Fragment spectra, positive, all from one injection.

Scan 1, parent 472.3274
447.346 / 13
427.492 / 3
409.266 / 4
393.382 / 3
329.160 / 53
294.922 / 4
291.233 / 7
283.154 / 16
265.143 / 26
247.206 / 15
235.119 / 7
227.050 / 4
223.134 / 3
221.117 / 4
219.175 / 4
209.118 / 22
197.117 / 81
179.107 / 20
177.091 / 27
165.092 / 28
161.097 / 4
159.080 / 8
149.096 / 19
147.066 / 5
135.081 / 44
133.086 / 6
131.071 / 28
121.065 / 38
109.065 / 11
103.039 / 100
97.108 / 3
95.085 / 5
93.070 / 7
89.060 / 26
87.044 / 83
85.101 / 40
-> [M+NH4]+ of C25H42O7; a weak lead is CCCCCCCCCc1ccc(OCCOCCOCCOCCOCC(=O)O)cc1 or something close to it. Observed at 13.4 min.
Possible structures for C25H42O7 [M+NH4]+ (probability): CCCCCCCCCc1ccc(OCCOCCOCCOCCOCC(=O)O)cc1 (0.21); CCC(C)CCC(CC)c1ccc(OCCOCCOCCOCCOCC(=O)O)cc1 (0.09); CCCCCCC(C)(C)c1ccc(OCCOCCOCCOCCOCC(=O)O)cc1 (in silico) (0.05); other (0.65)

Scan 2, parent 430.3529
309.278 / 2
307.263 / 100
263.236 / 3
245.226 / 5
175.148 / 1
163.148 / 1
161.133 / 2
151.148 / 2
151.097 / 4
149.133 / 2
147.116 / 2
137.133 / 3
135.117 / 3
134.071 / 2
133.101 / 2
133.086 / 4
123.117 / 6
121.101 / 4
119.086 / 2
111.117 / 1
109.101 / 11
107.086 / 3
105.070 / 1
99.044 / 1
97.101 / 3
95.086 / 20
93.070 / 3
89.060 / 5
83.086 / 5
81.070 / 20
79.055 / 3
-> The ion is C24H48NO5+. Some main peaks are unassigned, so the spectrum may be mixed. Observed at 13.4 min.

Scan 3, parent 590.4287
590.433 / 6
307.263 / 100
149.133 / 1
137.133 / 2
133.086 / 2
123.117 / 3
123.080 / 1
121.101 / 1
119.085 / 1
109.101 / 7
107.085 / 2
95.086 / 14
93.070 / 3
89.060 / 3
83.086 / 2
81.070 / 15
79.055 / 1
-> Low-mass fragments fit 109.101 C8H13+, 95.086 C7H11+, 81.070 C6H9+. Tentative formulas, best first: C31H60NO9+, score 0.16. Observed at 13.5 min.

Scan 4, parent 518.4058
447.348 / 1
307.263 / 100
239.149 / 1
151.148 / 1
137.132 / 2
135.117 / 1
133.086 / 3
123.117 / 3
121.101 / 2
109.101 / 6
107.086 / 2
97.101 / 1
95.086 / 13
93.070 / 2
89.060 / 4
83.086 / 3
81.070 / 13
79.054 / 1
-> Likely formula C28H52O7 ([M+NH4]+, ion C28H56NO7+). Some main peaks are unassigned, so the spectrum may be mixed. Observed at 13.3 min.

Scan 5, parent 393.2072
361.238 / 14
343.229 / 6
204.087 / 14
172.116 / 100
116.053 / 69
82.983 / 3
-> Likely formula C18H36N2OS3 ([M+H]+, ion C18H37N2OS3+). Observed at 13.6 min.
Possible structures for C18H36N2OS3 [M+H]+ (probability): CCCCN(CCCC)C(=O)SSC(=S)N(CCCC)CCCC (in silico) (0.10); CCCCN(CCCC)C(=S)S(=O)C(=S)N(CCCC)CCCC (in silico) (0.05); other (0.85)

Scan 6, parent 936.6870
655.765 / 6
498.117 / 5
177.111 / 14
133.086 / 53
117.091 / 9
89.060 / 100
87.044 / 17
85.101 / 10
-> [M+NH4]+ of C46H94O17; a weak lead is CCCCCCCCCCCCCCOCCOCCOCCOCCOCCOCCOCCOCCOCCOCCOCCOCCOCCOCCOCCOCCO or something close to it. Class: Organooxygen compounds. Observed at 13.7 min.
Possible structures for C46H94O17 [M+NH4]+ (probability): CCCCCCCCCCCCCCOCCOCCOCCOCCOCCOCCOCCOCCOCCOCCOCCOCCOCCOCCOCCOCCO (0.41); other (0.59)

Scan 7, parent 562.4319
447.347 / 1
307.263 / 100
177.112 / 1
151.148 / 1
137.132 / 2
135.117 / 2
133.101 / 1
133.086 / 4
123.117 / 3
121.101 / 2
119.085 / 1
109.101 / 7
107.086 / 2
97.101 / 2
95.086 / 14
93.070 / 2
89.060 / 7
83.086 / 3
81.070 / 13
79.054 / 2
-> [M+NH4]+ of C30H56O8; a weak lead is CCCCCC=CCC=CCCCCCCCC(=O)OCCOCCOCCOCCOCCOCCO or something close to it. Class: Fatty Acyls. Observed at 13.3 min.
Possible structures for C30H56O8 [M+NH4]+ (probability): CCCCCC=CCC=CCCCCCCCC(=O)OCCOCCOCCOCCOCCOCCO (0.65); other (0.35)

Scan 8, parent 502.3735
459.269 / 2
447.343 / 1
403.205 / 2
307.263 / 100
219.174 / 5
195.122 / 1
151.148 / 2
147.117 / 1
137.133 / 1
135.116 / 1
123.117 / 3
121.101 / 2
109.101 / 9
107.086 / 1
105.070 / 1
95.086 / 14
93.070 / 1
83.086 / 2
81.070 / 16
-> Low-mass fragments fit 109.101 C8H13+, 95.086 C7H11+, 81.070 C6H9+. Tentative formulas, best first: C27H52NO7+, score 0.81. Observed at 13.5 min.

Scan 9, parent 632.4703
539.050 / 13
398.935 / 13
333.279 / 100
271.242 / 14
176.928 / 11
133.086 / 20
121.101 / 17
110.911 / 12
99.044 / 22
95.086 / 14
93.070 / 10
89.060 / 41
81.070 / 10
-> Low-mass fragments fit 133.086 C6H13O3+, 121.101 C9H13+, 95.086 C7H11+, 93.070 C7H9+, 89.060 C4H9O2+, 81.070 C6H9+. Often a marker: 133.086 (polyethylene glycol unit), 89.060 (polyethylene glycol unit); isomers are possible. Tentative formulas, best first: C34H66NO9+, score 0.15. Observed at 13.6 min.

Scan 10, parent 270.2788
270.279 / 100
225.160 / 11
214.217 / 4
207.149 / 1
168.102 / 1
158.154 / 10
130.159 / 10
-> Losses from the precursor: C4H8 to 214.217. Likely formula C17H35NO ([M+H]+, ion C17H36NO+). Observed at 13.5 min.
Possible structures for C17H35NO [M+H]+ (probability): N,N-dibutylnonanamide, CCCCCCCCC(=O)N(CCCC)CCCC (0.07); N-octylnonanamide, CCCCCCCCNC(=O)CCCCCCCC (0.05); 7-methyl-N-octyloctanamide, CCCCCCCCNC(=O)CCCCCC(C)C (0.04); other (0.84)

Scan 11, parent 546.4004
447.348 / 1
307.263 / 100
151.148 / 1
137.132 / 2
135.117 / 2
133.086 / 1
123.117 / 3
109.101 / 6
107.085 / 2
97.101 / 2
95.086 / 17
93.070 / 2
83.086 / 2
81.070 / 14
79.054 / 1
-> Low-mass fragments fit 109.101 C8H13+, 95.086 C7H11+, 81.070 C6H9+. Tentative formulas, best first: C29H56NO8+, score 0.75. Observed at 13.5 min.

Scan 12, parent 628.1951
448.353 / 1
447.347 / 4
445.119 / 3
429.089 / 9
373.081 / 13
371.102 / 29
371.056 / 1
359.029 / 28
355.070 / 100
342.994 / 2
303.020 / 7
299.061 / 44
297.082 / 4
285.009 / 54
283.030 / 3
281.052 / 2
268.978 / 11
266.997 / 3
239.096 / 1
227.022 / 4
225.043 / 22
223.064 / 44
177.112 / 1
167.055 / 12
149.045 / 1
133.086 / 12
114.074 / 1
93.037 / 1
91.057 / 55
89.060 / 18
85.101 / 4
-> Likely siloxane background ion. Observed at 13.7 min.

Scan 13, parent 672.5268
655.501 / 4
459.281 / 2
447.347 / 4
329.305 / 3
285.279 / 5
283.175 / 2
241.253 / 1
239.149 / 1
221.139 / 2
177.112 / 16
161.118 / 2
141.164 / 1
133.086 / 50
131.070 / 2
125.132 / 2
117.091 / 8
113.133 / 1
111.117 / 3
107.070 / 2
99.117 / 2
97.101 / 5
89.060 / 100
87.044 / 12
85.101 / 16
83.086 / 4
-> Likely formula C34H70O11 ([M+NH4]+, ion C34H74NO11+). Class: Organooxygen compounds. Observed at 13.7 min.
Possible structures for C34H70O11 [M+NH4]+ (probability): CCCCCCCCCCCCCCOCCOCCOCCOCCOCCOCCOCCOCCOCCOCCO (0.28); CCCCCCCCCCCCC(C)OCCOCCOCCOCCOCCOCCOCCOCCOCCOCCO (in silico) (0.05); other (0.67)

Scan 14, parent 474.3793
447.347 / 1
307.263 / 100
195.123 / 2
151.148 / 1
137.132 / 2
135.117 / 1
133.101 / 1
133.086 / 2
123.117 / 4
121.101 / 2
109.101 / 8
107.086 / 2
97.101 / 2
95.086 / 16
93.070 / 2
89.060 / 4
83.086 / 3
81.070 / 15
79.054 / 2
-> Likely formula C26H48O6 ([M+NH4]+, ion C26H52NO6+). Some main peaks are unassigned, so the spectrum may be mixed. Observed at 13.3 min.

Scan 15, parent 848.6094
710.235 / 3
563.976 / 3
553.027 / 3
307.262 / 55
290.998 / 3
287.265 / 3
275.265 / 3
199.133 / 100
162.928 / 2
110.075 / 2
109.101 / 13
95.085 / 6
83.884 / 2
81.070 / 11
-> Low-mass fragments fit 109.101 C8H13+, 95.085 C7H11+, 81.070 C6H9+. Observed at 13.9 min.
